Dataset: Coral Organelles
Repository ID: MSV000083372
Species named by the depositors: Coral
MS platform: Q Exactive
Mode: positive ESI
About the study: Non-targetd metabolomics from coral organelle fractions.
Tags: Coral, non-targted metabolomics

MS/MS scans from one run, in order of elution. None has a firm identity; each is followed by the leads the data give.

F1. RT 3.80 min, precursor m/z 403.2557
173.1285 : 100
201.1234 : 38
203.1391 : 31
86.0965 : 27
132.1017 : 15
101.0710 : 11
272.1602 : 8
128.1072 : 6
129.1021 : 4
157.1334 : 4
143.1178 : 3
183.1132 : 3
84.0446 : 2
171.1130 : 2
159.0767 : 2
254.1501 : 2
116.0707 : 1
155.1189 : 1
Best ion formula, uncertain: C18H35N4O6+.
Peak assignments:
272.1602 C12H22N3O4+
203.1391 C9H19N2O3+
201.1234 C9H17N2O3+
173.1285 C8H17N2O2+
132.1017 C6H14NO2+
129.1021 C6H13N2O+
128.1072 C7H14NO+
101.0710 C4H9N2O+
86.0965 C5H12N+

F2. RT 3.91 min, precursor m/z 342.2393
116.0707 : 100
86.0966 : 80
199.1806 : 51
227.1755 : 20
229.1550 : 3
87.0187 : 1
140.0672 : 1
[M+H]+ of C17H31N3O4; a weak lead is Ile-Ile-Pro, CCC(C)C(N)C(=O)NC(C(=O)N1CCCC1C(=O)O)C(C)CC or something close to it. Likely class: Carboxylic acids and derivatives.
Ranked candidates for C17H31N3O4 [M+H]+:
Ile-Ile-Pro, CCC(C)C(N)C(=O)NC(C(=O)N1CCCC1C(=O)O)C(C)CC, p=25%
Ile-Leu-Pro, CCC(C)C(N)C(=O)NC(CC(C)C)C(=O)N1CCCC1C(=O)O, p=8%
Leu-Ile-Pro, CCC(C)C(NC(=O)C(N)CC(C)C)C(=O)N1CCCC1C(=O)O, p=5%
Leu-Leu-Pro, CC(C)CC(N)C(=O)NC(CC(C)C)C(=O)N1CCCC1C(=O)O, p=5%
other, p=57%
Peak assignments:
227.1755 C12H23N2O2+
199.1806 C11H23N2O+
116.0707 C5H10NO2+
86.0966 C5H12N+

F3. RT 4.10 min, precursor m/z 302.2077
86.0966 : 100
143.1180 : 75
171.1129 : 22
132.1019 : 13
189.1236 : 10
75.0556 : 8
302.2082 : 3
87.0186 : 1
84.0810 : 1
[M+H]+ of C14H27N3O4; a weak lead is Gly-Leu-Ile, CCC(C)C(NC(=O)C(CC(C)C)NC(=O)CN)C(=O)O or something close to it.
Ranked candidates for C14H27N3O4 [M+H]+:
Gly-Ile-Ile, CCC(C)C(NC(=O)C(NC(=O)CN)C(C)CC)C(=O)O, p=17%
Gly-Leu-Ile, CCC(C)C(NC(=O)C(CC(C)C)NC(=O)CN)C(=O)O, p=5%
Gly-Ile-Leu, CCC(C)C(NC(=O)CN)C(=O)NC(CC(C)C)C(=O)O, p=4%
other, p=74%
Peak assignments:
302.2082 C14H28N3O4+ (precursor)
189.1236 C8H17N2O3+
171.1129 C8H15N2O2+
143.1180 C7H15N2O+
132.1019 C6H14NO2+
86.0966 C5H12N+
75.0556 C2H7N2O+

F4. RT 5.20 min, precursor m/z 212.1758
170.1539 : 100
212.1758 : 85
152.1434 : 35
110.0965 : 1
C11H22N3O+; most likely C11H21N3O as [M+H]+. No structure assigned.
Peak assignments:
212.1758 C11H22N3O+ (precursor)
170.1539 C10H20NO+ (CH2N2 lost)
152.1434 C10H18N+ (CH4N2O lost)

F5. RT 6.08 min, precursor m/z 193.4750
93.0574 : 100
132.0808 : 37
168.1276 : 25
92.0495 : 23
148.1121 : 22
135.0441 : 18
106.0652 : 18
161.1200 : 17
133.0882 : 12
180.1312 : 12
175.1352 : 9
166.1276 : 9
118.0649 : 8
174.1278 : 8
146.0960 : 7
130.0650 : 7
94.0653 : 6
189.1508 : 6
Unassigned.

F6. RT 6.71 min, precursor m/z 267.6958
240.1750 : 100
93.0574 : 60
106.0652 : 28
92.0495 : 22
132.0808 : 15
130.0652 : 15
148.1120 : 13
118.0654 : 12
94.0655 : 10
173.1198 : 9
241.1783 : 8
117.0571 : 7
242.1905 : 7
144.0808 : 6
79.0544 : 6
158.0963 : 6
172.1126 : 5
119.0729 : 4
No annotation.

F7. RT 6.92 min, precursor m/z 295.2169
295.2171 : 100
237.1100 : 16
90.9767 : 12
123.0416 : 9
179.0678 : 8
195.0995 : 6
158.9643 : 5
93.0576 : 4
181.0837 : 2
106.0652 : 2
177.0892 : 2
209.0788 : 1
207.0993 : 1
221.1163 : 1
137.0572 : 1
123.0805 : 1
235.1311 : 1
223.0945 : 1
By mass alone: 106.0652 C7H8N+.

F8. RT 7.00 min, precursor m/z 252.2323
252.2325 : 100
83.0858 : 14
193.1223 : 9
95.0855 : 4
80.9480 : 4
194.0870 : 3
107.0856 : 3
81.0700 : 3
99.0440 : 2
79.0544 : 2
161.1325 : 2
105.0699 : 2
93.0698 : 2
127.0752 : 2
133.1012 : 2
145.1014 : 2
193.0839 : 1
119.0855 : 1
Best ion formula, uncertain: C16H30NO+.
Peak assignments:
252.2325 C16H30NO+ (precursor)
133.1012 C10H13+
119.0855 C9H11+
107.0856 C8H11+
105.0699 C8H9+
95.0855 C7H11+
93.0698 C7H9+
83.0858 C6H11+
81.0700 C6H9+
79.0544 C6H7+

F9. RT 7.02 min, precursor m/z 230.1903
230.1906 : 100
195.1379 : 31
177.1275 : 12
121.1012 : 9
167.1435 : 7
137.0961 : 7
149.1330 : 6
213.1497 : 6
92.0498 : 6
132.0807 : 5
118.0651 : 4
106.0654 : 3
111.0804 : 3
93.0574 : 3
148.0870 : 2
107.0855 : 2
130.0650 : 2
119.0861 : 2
Best ion formula, uncertain: C16H24N+. This spectrum alone may not be enough to confirm it.

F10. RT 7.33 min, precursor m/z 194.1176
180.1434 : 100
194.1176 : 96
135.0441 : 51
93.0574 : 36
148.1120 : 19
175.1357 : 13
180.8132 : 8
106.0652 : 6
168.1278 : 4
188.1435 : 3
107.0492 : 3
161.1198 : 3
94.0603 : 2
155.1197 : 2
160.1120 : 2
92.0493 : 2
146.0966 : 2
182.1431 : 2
C11H16NO2+; most likely C11H15NO2 as [M+H]+. No structure assigned.

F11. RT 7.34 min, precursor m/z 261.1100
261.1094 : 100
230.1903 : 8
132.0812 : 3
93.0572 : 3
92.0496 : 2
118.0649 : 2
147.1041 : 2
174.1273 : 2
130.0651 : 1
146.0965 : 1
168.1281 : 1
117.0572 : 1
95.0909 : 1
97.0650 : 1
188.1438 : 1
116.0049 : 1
The ion is C13H18NaO4+. This ion alone may not settle the call.

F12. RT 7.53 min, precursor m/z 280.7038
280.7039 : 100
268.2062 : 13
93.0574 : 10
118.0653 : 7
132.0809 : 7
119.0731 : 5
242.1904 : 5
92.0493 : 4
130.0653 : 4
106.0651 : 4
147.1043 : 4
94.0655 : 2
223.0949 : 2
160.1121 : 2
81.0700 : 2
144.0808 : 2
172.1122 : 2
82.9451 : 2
Not annotated.

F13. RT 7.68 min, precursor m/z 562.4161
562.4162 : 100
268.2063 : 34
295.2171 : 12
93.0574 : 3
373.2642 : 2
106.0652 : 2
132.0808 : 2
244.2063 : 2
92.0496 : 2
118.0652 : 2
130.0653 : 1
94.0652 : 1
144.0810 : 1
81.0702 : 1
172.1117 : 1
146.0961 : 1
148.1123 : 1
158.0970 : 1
Formula candidates: C39H52N3+ (score 0.18, explains 100%). By mass alone: 132.0808 C9H10N+, 106.0652 C7H8N+.

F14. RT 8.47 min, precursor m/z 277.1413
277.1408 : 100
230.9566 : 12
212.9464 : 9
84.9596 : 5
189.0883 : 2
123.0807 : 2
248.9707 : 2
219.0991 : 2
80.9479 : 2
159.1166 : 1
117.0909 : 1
The ion is C14H22NaO4+. This ion alone may not settle the call.

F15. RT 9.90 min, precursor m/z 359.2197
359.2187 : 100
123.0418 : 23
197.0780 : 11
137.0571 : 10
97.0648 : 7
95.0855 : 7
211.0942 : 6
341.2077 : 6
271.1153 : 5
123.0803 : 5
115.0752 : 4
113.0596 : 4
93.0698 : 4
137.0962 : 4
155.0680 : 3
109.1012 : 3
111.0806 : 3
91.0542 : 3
Best ion formula, uncertain: C20H32NaO4+.
Peak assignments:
359.2187 C20H32NaO4+ (precursor)
341.2077 C20H30NaO3+ (H2O lost)
211.0942 C9H16NaO4+
197.0780 C8H14NaO4+
155.0680 C6H12NaO3+
137.0962 C9H13O+
137.0571 C6H10NaO2+
123.0803 C8H11O+
123.0418 C5H8NaO2+
115.0752 C6H11O2+
113.0596 C6H9O2+
111.0806 C7H11O+
109.1012 C8H13+
97.0648 C6H9O+
95.0855 C7H11+
93.0698 C7H9+
91.0542 C7H7+

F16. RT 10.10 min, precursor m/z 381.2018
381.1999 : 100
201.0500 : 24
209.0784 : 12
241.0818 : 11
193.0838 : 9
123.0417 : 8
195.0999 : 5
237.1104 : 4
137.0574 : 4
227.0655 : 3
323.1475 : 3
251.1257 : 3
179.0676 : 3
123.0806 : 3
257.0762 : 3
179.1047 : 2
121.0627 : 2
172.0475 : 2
By mass alone: 123.0806 C8H11O+.

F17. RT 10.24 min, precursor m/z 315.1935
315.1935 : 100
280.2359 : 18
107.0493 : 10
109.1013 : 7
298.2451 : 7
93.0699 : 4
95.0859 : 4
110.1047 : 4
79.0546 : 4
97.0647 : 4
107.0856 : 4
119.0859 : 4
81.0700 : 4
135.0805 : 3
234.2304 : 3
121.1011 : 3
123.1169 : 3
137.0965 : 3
Best ion formula, uncertain: C18H28NaO3+. This ion alone may not settle the call.
Peak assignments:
315.1935 C18H28NaO3+ (precursor)
137.0965 C9H13O+
135.0805 C9H11O+
123.1169 C9H15+
121.1011 C9H13+
119.0859 C9H11+
109.1013 C8H13+
107.0856 C8H11+
107.0493 C7H7O+
97.0647 C6H9O+
95.0859 C7H11+
93.0699 C7H9+
81.0700 C6H9+
79.0546 C6H7+

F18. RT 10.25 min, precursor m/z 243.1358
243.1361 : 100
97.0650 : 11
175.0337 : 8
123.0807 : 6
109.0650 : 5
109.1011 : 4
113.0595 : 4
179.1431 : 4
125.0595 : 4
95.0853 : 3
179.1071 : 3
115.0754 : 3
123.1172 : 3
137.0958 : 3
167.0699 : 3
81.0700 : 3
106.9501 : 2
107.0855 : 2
Tentatively 2,6-Di-tert-butyl-1,4-benzoquinone, CC(C)(C)C1=CC(=O)C=C(C(C)(C)C)C1=O (C14H20O2, [M+Na]+). This ion alone may not settle the call.
Peak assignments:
243.1361 C14H20NaO2+ (precursor)
179.1431 C12H19O+ (C2HNaO lost)
179.1071 C11H15O2+ (C3H5Na lost)
137.0958 C9H13O+
125.0595 C7H9O2+
123.1172 C9H15+
123.0807 C8H11O+
115.0754 C6H11O2+
113.0595 C6H9O2+
109.1011 C8H13+
109.0650 C7H9O+
107.0855 C8H11+
97.0650 C6H9O+
95.0853 C7H11+
81.0700 C6H9+

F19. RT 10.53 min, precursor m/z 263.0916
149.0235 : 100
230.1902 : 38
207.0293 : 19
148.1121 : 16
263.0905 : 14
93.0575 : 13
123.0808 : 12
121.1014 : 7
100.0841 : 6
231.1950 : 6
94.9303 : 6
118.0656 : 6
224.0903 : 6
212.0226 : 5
Losses from the precursor: C4H8 to 207.0293. By mass alone: 123.0808 C8H11O+, 121.1014 C9H13+, 118.0656 C8H8N+.

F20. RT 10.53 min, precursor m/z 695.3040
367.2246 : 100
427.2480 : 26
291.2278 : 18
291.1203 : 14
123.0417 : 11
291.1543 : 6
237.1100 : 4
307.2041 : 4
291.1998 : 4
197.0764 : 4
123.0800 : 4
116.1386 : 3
Best ion formula, uncertain: C36H48NaO12+. A better scan would help confirm this.
Peak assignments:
427.2480 C26H35O5+
367.2246 C22H32NaO3+
291.1203 C14H20NaO5+
237.1100 C11H18NaO4+
123.0417 C5H8NaO2+

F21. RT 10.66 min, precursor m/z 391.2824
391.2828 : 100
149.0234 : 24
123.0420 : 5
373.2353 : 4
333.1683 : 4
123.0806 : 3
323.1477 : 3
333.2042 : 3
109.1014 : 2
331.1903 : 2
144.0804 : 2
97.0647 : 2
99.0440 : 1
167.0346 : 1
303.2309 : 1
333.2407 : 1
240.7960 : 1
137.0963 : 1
Best ion formula, uncertain: C22H40NaO4+.

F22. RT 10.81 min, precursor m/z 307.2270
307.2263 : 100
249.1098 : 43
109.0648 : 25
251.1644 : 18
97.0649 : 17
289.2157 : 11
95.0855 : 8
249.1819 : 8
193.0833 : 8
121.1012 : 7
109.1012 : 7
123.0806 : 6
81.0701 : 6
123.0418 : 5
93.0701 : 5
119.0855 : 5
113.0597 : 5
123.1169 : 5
The ion is C19H31O3+.
Peak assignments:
307.2263 C19H31O3+ (precursor)
289.2157 C19H29O2+ (H2O lost)
251.1644 C15H23O3+ (C4H8 lost)
123.1169 C9H15+
123.0806 C8H11O+
121.1012 C9H13+
119.0855 C9H11+
113.0597 C6H9O2+
109.1012 C8H13+
109.0648 C7H9O+
97.0649 C6H9O+
95.0855 C7H11+
93.0701 C7H9+
81.0701 C6H9+

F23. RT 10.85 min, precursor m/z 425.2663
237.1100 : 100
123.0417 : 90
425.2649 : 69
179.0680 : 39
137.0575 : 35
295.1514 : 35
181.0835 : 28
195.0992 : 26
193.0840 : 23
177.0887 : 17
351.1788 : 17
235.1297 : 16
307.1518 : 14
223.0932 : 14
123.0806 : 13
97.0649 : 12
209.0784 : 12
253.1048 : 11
Best ion formula, uncertain: C25H38NaO4+. This ion alone may not settle the call.
Peak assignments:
425.2649 C25H38NaO4+ (precursor)
237.1100 C11H18NaO4+
235.1297 C12H20NaO3+
209.0784 C9H14NaO4+
195.0992 C9H16NaO3+
193.0840 C9H14NaO3+
181.0835 C8H14NaO3+
179.0680 C8H12NaO3+
177.0887 C9H14NaO2+
137.0575 C6H10NaO2+
123.0806 C8H11O+
123.0417 C5H8NaO2+
97.0649 C6H9O+

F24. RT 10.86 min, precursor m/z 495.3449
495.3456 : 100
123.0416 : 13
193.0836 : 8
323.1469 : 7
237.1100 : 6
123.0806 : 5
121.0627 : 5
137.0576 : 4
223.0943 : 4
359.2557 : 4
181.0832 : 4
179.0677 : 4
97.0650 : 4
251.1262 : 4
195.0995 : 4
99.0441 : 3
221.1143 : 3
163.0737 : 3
Best ion formula, uncertain: C30H48NaO4+.
Peak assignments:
495.3456 C30H48NaO4+ (precursor)
359.2557 C21H36NaO3+
251.1262 C12H20NaO4+
237.1100 C11H18NaO4+
223.0943 C10H16NaO4+
221.1143 C11H18NaO3+
195.0995 C9H16NaO3+
193.0836 C9H14NaO3+
181.0832 C8H14NaO3+
179.0677 C8H12NaO3+
163.0737 C8H12NaO2+
137.0576 C6H10NaO2+
123.0806 C8H11O+
123.0416 C5H8NaO2+
121.0627 C6H10NaO+
99.0441 C5H7O2+
97.0650 C6H9O+
